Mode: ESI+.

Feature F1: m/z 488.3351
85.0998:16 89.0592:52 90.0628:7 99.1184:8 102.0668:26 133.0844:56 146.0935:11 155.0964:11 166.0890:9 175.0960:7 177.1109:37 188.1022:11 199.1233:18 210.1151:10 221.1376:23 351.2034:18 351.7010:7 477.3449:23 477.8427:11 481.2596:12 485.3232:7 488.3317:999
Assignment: By mass alone: 89.0592 C4H9O2+. Retention time: 8.1 min.

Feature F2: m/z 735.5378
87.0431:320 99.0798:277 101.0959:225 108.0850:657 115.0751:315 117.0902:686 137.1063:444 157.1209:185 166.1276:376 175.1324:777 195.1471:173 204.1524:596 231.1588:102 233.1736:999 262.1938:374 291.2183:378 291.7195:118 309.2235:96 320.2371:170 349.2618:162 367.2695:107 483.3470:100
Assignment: By mass alone: 137.1063 C8H13N2+, 115.0751 C6H11O2+, 101.0959 C6H13O+. Retention time: 8.1 min.

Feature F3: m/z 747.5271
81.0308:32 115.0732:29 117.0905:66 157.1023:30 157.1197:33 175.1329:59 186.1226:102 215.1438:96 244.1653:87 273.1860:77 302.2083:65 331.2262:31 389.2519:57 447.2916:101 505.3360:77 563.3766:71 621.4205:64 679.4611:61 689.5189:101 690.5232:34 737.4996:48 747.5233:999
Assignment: Precursor loses C5H8 to 679.4611. Retention time: 8.2 min.

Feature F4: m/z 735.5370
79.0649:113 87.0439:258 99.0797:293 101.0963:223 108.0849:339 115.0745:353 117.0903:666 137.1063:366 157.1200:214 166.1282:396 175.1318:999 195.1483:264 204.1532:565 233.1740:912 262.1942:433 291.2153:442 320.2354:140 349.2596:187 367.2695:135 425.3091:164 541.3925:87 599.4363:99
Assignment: By mass alone: 101.0963 C6H13O+, 87.0439 C4H7O2+. Retention time: 8.2 min.

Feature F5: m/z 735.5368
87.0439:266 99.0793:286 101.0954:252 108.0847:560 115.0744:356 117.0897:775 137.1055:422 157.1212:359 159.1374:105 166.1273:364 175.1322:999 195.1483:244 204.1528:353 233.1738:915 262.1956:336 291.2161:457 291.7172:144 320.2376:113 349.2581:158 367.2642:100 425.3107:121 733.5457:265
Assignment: By mass alone: 87.0439 C4H7O2+. Retention time: 8.2 min.

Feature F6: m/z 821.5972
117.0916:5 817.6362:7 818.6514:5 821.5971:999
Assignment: Ion formula probably C42H86NaO13+. Another ion of the same compound would help confirm this. Retention time: 8.2 min.

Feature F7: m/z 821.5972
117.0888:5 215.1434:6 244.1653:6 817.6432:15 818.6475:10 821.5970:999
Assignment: Ion formula probably C42H86NaO13+. Another ion of the same compound would help confirm this. Retention time: 8.2 min.

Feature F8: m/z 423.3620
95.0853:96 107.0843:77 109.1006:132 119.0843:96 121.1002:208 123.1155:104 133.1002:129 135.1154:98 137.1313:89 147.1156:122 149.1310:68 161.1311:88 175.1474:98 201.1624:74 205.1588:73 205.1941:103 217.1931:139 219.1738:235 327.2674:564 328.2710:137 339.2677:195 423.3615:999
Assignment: Ion C30H47O+, likely [M+H]+ of C30H46O; structure open. (p = 0.84). Retention time: 8.2 min.
Assigned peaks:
423.3615 = precursor
339.2677 = C24H35O+
327.2674 = C23H35O+
219.1738 = C15H23O+
205.1941 = C15H25+
205.1588 = C14H21O+
175.1474 = C13H19+
147.1156 = C11H15+
137.1313 = C10H17+
133.1002 = C10H13+
121.1002 = C9H13+
119.0843 = C9H11+
109.1006 = C8H13+
95.0853 = C7H11+
